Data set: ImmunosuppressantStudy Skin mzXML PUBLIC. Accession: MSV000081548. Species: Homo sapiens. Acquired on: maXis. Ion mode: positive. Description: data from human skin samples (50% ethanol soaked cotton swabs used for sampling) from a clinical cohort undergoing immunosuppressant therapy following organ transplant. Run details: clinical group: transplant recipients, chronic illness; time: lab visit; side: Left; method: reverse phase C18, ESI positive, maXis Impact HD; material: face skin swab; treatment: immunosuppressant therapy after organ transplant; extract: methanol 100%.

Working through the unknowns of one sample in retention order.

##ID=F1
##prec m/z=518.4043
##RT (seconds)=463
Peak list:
x=227.128; intensity=999; ion=C12H19O4+
x=313.273; intensity=628; ion=C19H37O3+
x=245.139; intensity=521; ion=C12H21O5+
x=483.367; intensity=381; ion=C28H51O6+ (H2O + NH3 lost)
x=125.097; intensity=367; ion=C8H13O+
x=189.113; intensity=321; ion=C9H17O4+
x=171.102; intensity=133; ion=C9H15O3+
x=97.102; intensity=119; ion=C7H13+
x=228.132; intensity=115
x=314.278; intensity=107
x=484.372; intensity=105
x=126.102; intensity=69
x=95.088; intensity=67
x=246.142; intensity=66
x=135.081; intensity=64; ion=C9H11O+
x=107.088; intensity=62
x=123.081; intensity=57; ion=C8H11O+
x=239.238; intensity=53; ion=C16H31O+
x=109.103; intensity=46
x=515.373; intensity=42
x=257.246; intensity=40
x=153.094; intensity=31
Interpretation: Best ion formula, uncertain: C28H56NO7+.

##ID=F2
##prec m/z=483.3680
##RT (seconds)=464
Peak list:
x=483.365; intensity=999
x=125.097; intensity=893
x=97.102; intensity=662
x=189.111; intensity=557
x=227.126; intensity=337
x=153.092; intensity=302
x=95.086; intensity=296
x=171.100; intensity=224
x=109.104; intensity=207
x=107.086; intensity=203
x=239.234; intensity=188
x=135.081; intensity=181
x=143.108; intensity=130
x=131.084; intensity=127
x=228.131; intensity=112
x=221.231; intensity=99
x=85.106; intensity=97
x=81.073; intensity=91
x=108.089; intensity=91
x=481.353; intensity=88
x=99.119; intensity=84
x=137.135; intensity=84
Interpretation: Best ion formula, uncertain: C28H51O6+. Possibly formed in the source.

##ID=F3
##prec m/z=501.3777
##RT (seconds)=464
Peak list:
x=227.128; intensity=999; ion=C12H19O4+
x=313.274; intensity=596; ion=C19H37O3+
x=189.112; intensity=518; ion=C9H17O4+
x=125.097; intensity=462; ion=C8H13O+
x=245.139; intensity=431; ion=C12H21O5+
x=483.366; intensity=290; ion=C28H51O6+ (H2O lost)
x=171.102; intensity=177; ion=C9H15O3+
x=228.130; intensity=150
x=314.278; intensity=140
x=97.103; intensity=135
x=153.092; intensity=106
x=107.087; intensity=105
x=484.368; intensity=77
x=239.236; intensity=69; ion=C16H31O+
x=95.086; intensity=68; ion=C7H11+
x=143.107; intensity=61; ion=C8H15O2+
x=110.104; intensity=57
x=111.080; intensity=54; ion=C7H11O+
x=257.251; intensity=53
x=126.100; intensity=51
x=190.116; intensity=48
x=98.108; intensity=46
Interpretation: Best ion formula, uncertain: C28H53O7+.

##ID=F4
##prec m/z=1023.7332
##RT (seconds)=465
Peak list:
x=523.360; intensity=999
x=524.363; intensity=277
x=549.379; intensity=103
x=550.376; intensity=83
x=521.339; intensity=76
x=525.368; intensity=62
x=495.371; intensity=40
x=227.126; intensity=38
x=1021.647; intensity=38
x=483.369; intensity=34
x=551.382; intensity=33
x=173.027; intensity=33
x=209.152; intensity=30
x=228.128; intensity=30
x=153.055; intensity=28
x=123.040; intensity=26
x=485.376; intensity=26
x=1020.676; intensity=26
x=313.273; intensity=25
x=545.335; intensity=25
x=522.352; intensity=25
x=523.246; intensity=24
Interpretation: Best ion formula, uncertain: C56H104NaO14+. Some main peaks are unassigned, so the spectrum may be mixed.

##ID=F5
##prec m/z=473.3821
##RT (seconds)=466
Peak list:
x=313.274; intensity=999; ion=C19H37O3+
x=217.143; intensity=781; ion=C11H21O4+
x=455.374; intensity=478; ion=C27H51O5+ (H2O lost)
x=125.098; intensity=320
x=239.234; intensity=285
x=109.104; intensity=242
x=314.277; intensity=232
x=107.089; intensity=224
x=257.247; intensity=220; ion=C16H33O2+
x=95.086; intensity=205; ion=C7H11+
x=81.069; intensity=183; ion=C6H9+
x=199.133; intensity=153; ion=C11H19O3+
x=456.378; intensity=146
x=218.148; intensity=138
x=143.109; intensity=102
x=133.101; intensity=98; ion=C10H13+
x=97.103; intensity=92
x=171.016; intensity=83
x=123.082; intensity=81
x=159.138; intensity=81; ion=C9H19O2+
x=177.129; intensity=79
x=402.017; intensity=77
Interpretation: Best ion formula, uncertain: C27H53O6+.

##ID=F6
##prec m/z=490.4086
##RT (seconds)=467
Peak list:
x=313.273; intensity=999; ion=C19H37O3+
x=455.374; intensity=858; ion=C27H51O5+ (H2O + NH3 lost)
x=217.144; intensity=486; ion=C11H21O4+
x=239.236; intensity=294; ion=C16H31O+
x=125.097; intensity=224; ion=C8H13O+
x=314.276; intensity=209
x=143.106; intensity=165; ion=C8H15O2+
x=456.374; intensity=121
x=107.085; intensity=117; ion=C8H11+
x=109.103; intensity=112
x=313.221; intensity=110
x=95.088; intensity=100
x=455.274; intensity=93
x=97.101; intensity=90; ion=C7H13+
x=321.310; intensity=83
x=488.830; intensity=83
x=123.114; intensity=82
x=257.244; intensity=78
x=315.281; intensity=78
x=457.379; intensity=68
x=113.127; intensity=66
x=113.101; intensity=65
Interpretation: Best ion formula, uncertain: C27H56NO6+.

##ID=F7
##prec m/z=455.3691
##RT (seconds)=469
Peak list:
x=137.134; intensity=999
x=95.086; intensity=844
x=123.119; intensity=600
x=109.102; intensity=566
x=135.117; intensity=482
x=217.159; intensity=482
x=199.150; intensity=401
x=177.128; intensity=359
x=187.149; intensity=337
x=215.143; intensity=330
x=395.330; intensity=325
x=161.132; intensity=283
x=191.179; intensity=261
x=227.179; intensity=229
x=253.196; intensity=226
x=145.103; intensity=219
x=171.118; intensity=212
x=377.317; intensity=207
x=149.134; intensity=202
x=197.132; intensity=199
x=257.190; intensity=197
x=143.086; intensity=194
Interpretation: By mass alone: 161.132 C12H17+, 143.086 C11H11+, 135.117 C10H15+, 109.102 C8H13+, 95.086 C7H11+.

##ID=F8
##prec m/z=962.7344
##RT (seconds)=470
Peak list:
x=173.154; intensity=999; ion=C10H21O2+
x=962.730; intensity=602; ion=C49H104NO16+ (precursor)
x=115.114; intensity=398
x=231.197; intensity=320; ion=C13H27O3+
x=117.092; intensity=232; ion=C6H13O2+
x=233.176; intensity=210; ion=C12H25O4+
x=289.236; intensity=154; ion=C16H33O4+
x=174.157; intensity=142
x=175.135; intensity=111; ion=C12H17N+•
x=347.278; intensity=72; ion=C19H39O5+
x=463.362; intensity=70; ion=C25H51O7+
x=159.141; intensity=64
x=99.082; intensity=60
x=116.115; intensity=60
x=945.702; intensity=52
x=249.201; intensity=47
x=291.213; intensity=43
x=191.151; intensity=40
x=232.198; intensity=38
x=115.077; intensity=38
x=959.594; intensity=38
x=960.610; intensity=38
Interpretation: Best ion formula, uncertain: C49H104NO16+. (p = 0.50).
Chance of each structure for C49H100O16 [M+NH4]+: CCCCOCC(C)OCC(C)OCC(C)OCC(C)OCC(C)OCC(C)OCC(C)OCC(C)OCC(C)OCC(C)OCC(C)OCC(C)OCC(C)OCC(C)OCC(C)O (in silico) (0.13) | not listed (0.87)

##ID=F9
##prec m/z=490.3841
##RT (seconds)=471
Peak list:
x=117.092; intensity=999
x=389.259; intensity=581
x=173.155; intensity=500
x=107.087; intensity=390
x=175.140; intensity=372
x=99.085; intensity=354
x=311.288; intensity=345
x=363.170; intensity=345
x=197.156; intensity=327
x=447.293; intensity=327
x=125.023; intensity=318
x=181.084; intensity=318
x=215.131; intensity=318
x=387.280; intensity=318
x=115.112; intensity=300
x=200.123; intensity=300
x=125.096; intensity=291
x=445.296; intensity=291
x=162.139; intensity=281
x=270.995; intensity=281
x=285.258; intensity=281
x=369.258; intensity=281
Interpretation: By mass alone: 117.092 C6H13O2+.

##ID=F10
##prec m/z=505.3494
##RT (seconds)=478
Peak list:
x=505.348; intensity=999; ion=C28H50NaO6+ (precursor)
x=223.132; intensity=89
x=249.115; intensity=53
x=327.291; intensity=42; ion=C20H39O3+
x=109.066; intensity=39
x=139.109; intensity=37; ion=C7H16NaO+
x=503.271; intensity=35
x=503.328; intensity=27
x=490.033; intensity=26
x=203.143; intensity=26; ion=C14H19O+
x=125.096; intensity=25; ion=C8H13O+
x=254.149; intensity=23
x=155.084; intensity=23
x=91.062; intensity=22
x=119.086; intensity=22; ion=C9H11+
x=123.116; intensity=22; ion=C9H15+
x=157.089; intensity=22
x=216.184; intensity=22
x=255.121; intensity=22
x=269.197; intensity=22
x=285.147; intensity=22
x=348.223; intensity=22
Interpretation: Best ion formula, uncertain: C28H50NaO6+. This scan alone may not settle the call. (p = 0.73)

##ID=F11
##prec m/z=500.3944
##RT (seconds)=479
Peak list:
x=209.118; intensity=999; ion=C12H17O3+
x=167.109; intensity=704
x=191.107; intensity=460; ion=C12H15O2+
x=149.095; intensity=288
x=163.113; intensity=251; ion=C11H15O+
x=210.122; intensity=236
x=119.086; intensity=129; ion=C9H11+
x=164.118; intensity=113
x=139.078; intensity=109
x=465.369; intensity=107
x=109.102; intensity=106; ion=C8H13+
x=99.047; intensity=99
x=239.237; intensity=99; ion=C16H31O+
x=125.096; intensity=98; ion=C8H13O+
x=111.082; intensity=95
x=121.102; intensity=90; ion=C9H13+
x=193.118; intensity=87
x=459.323; intensity=87
x=121.065; intensity=86; ion=C8H9O+
x=181.126; intensity=86
x=349.265; intensity=83
x=168.110; intensity=81
Interpretation: C28H54NO6+; most likely C28H50O6 as [M+NH4]+. No structure assigned. This scan alone may not settle the call. (p = 0.70)

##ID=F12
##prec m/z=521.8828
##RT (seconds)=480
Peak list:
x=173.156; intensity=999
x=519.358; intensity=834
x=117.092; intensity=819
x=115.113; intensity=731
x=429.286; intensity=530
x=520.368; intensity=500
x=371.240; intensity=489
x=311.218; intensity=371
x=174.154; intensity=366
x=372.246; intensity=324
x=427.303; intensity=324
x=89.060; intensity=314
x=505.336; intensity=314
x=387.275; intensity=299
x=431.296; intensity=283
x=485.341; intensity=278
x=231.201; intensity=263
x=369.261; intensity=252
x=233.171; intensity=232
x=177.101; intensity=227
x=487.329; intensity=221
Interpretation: By mass alone: 117.092 C6H13O2+, 89.060 C4H9O2+. Often a marker: 89.060 (polyethylene glycol unit); isomers are possible.

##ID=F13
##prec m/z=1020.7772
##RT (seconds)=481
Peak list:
x=173.154; intensity=999; ion=C10H21O2+
x=1020.774; intensity=588; ion=C52H110NO17+ (precursor)
x=115.112; intensity=301; ion=C7H15O+
x=231.197; intensity=226; ion=C13H27O3+
x=117.093; intensity=164
x=233.175; intensity=119; ion=C12H25O4+
x=174.157; intensity=104
x=175.133; intensity=81; ion=C9H19O3+
x=159.138; intensity=80; ion=C9H19O2+
x=289.237; intensity=79; ion=C16H33O4+
x=232.198; intensity=53
x=191.164; intensity=41; ion=C10H23O3+
x=115.076; intensity=40; ion=C6H11O2+
x=291.214; intensity=38
x=1017.666; intensity=36
x=157.122; intensity=35
x=1003.750; intensity=32
x=174.187; intensity=30
x=175.159; intensity=30
x=347.281; intensity=30
x=99.082; intensity=29
x=589.414; intensity=28
Interpretation: Best ion formula, uncertain: C52H110NO17+. (p = 0.64).
Chance of each structure for C52H106O17 [M+NH4]+: CCCCOCC(C)OCC(C)OCC(C)OCC(C)OCC(C)OCC(C)OCC(C)OCC(C)OCC(C)OCC(C)OCC(C)OCC(C)OCC(C)OCC(C)OCC(C)OCC(C)O (0.48) | not listed (0.52)

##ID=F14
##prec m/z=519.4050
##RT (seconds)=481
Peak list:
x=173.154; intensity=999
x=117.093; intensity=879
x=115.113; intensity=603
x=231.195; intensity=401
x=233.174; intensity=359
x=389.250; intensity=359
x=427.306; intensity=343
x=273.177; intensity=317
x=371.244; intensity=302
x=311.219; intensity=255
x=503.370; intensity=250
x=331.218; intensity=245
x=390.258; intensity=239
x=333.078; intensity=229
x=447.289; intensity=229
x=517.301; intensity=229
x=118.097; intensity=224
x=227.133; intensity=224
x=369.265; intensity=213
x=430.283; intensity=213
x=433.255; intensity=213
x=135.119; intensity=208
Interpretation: Best ion formula, uncertain: C32H55O5+. This scan alone may not settle the call. Some main peaks are unassigned, so the spectrum may be mixed.

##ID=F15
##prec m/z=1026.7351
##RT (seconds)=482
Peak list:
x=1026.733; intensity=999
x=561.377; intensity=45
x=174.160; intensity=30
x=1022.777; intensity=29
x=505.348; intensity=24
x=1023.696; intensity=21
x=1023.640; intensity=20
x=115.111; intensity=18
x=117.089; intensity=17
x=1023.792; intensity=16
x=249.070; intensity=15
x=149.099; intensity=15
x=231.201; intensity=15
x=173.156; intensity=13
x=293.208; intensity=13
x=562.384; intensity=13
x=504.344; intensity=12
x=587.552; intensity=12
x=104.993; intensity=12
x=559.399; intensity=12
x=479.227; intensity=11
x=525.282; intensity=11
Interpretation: By mass alone: 174.160 C8H20N3O+.

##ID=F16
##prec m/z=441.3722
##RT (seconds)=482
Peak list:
x=441.373; intensity=999; ion=C30H49O2+ (precursor)
x=287.237; intensity=244; ion=C20H31O+
x=233.191; intensity=114; ion=C16H25O+
x=135.117; intensity=112; ion=C10H15+
x=149.096; intensity=110; ion=C10H13O+
x=149.135; intensity=93
x=123.116; intensity=83; ion=C9H15+
x=95.086; intensity=72; ion=C7H11+
x=121.103; intensity=72
x=159.118; intensity=72
x=191.181; intensity=72
x=423.360; intensity=68; ion=C30H47O+ (H2O lost)
x=205.199; intensity=63
x=107.088; intensity=61
x=105.070; intensity=60; ion=C8H9+
x=189.164; intensity=60; ion=C14H21+
x=288.239; intensity=59
x=133.103; intensity=58
x=235.170; intensity=57; ion=C15H23O2+
x=303.233; intensity=53; ion=C20H31O2+
x=109.104; intensity=52
x=135.080; intensity=52; ion=C9H11O+
Interpretation: [M+H]+ of C30H48O2; best candidate, uncertain: 11-oxo-alpha-amyrin, CC1CCC2(C)CCC3(C)C(=CC(=O)C4C5(C)CCC(O)C(C)(C)C5CCC43C)C2C1C. (p = 0.70).
Chance of each structure for C30H48O2 [M+H]+: 11-oxo-alpha-amyrin, CC1CCC2(C)CCC3(C)C(=CC(=O)C4C5(C)CCC(O)C(C)(C)C5CCC43C)C2C1C (0.70) | 11-oxo-beta-amyrin, CC1(C)CCC2(C)CCC3(C)C(=CC(=O)C4C5(C)CCC(O)C(C)(C)C5CCC43C)C2C1 (0.16) | not listed (0.14)

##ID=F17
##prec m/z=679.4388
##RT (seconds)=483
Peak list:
x=679.438; intensity=999; ion=C36H64NaO10+ (precursor)
x=677.459; intensity=211
x=423.199; intensity=162; ion=C20H32NaO8+
x=505.349; intensity=111; ion=C28H50NaO6+
x=211.094; intensity=102; ion=C9H16NaO4+
x=491.332; intensity=98; ion=C27H48NaO6+
x=197.080; intensity=82; ion=C10H13O4+
x=424.199; intensity=61
x=189.112; intensity=60; ion=C9H17O4+
x=213.115; intensity=59
x=125.095; intensity=59
x=89.064; intensity=57
x=177.112; intensity=56
x=469.352; intensity=56
x=175.093; intensity=55
x=676.461; intensity=49
x=157.087; intensity=45; ion=C8H13O3+
x=123.082; intensity=43
x=227.128; intensity=40; ion=C12H19O4+
x=265.171; intensity=40
x=221.116; intensity=40; ion=C11H18NaO3+
x=383.209; intensity=39; ion=C20H31O7+
Interpretation: Best ion formula, uncertain: C36H64NaO10+. Class: Glycerolipids. This ion alone may not settle the call. (p = 0.89)

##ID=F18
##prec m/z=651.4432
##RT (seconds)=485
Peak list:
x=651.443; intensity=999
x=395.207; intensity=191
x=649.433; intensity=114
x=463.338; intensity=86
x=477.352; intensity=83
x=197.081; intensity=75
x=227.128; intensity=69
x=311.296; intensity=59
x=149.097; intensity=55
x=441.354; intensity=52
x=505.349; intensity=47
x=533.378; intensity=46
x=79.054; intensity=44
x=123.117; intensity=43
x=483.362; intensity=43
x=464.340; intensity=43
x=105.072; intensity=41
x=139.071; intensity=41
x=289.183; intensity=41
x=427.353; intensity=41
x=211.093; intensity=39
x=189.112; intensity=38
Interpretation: By mass alone: 149.097 C10H13O+, 123.117 C9H15+, 79.054 C6H7+.

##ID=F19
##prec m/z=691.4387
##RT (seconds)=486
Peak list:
x=691.440; intensity=999; ion=C37H64NaO10+ (precursor)
x=227.129; intensity=341; ion=C12H19O4+
x=505.350; intensity=285
x=209.079; intensity=225; ion=C9H14NaO4+
x=689.460; intensity=190
x=483.372; intensity=159
x=397.222; intensity=138
x=189.111; intensity=117; ion=C9H17O4+
x=435.196; intensity=104
x=437.208; intensity=100
x=211.094; intensity=99; ion=C9H16NaO4+
x=171.102; intensity=95; ion=C9H15O3+
x=503.333; intensity=93; ion=C28H48NaO6+
x=504.337; intensity=90
x=653.466; intensity=83
x=277.136; intensity=72
x=433.222; intensity=71; ion=C22H34NaO7+
x=436.207; intensity=70; ion=C21H33NaO8+•
x=506.355; intensity=65
x=125.096; intensity=63; ion=C8H13O+
x=228.131; intensity=63
x=438.222; intensity=63; ion=C21H35NaO8+•
Interpretation: Best ion formula, uncertain: C37H64NaO10+.

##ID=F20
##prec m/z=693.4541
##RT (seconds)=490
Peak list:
x=693.454; intensity=999; ion=C37H66NaO10+ (precursor)
x=505.348; intensity=200; ion=C28H50NaO6+
x=437.215; intensity=132; ion=C21H34NaO8+
x=211.094; intensity=79; ion=C9H16NaO4+
x=227.128; intensity=72; ion=C12H19O4+
x=691.464; intensity=59
x=506.354; intensity=49
x=483.366; intensity=41
x=189.114; intensity=38
x=107.086; intensity=31; ion=C8H11+
x=438.217; intensity=30
x=484.373; intensity=25
x=171.101; intensity=21; ion=C9H15O3+
x=213.121; intensity=21
x=397.217; intensity=21; ion=C19H34NaO7+
x=249.111; intensity=20
x=125.098; intensity=19
x=229.133; intensity=18
x=505.297; intensity=17; ion=C23H46NaO10+
x=228.134; intensity=16
x=415.234; intensity=16; ion=C21H35O8+
x=225.110; intensity=16; ion=C10H18NaO4+
Interpretation: Best ion formula, uncertain: C37H66NaO10+.

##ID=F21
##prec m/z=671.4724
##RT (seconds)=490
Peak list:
x=227.128; intensity=999; ion=C12H19O4+
x=189.113; intensity=553; ion=C9H17O4+
x=397.223; intensity=512; ion=C21H33O7+
x=483.366; intensity=411; ion=C28H51O6+
x=415.232; intensity=335; ion=C21H35O8+
x=125.097; intensity=305; ion=C8H13O+
x=171.102; intensity=218; ion=C9H15O3+
x=653.462; intensity=184; ion=C37H65O9+ (H2O lost)
x=245.140; intensity=149; ion=C12H21O5+
x=228.133; intensity=144
x=484.372; intensity=113
x=97.102; intensity=105; ion=C7H13+
x=143.109; intensity=89
x=398.226; intensity=88
x=239.238; intensity=80; ion=C16H31O+
x=190.117; intensity=74
x=669.433; intensity=74
x=135.082; intensity=66
x=109.102; intensity=62; ion=C8H13+
x=654.471; intensity=60
x=416.236; intensity=58
x=313.275; intensity=54; ion=C19H37O3+
Interpretation: Best ion formula, uncertain: C37H67O10+.

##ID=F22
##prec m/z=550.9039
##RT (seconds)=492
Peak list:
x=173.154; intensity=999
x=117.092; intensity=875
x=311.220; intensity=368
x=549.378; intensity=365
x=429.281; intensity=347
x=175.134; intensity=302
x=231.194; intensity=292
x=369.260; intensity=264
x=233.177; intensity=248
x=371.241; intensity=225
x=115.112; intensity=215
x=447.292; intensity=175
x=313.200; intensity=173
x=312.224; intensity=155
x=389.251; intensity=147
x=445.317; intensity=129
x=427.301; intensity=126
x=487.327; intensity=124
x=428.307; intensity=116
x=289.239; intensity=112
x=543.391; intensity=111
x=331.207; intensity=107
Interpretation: By mass alone: 117.092 C6H13O2+, 115.112 C7H15O+.
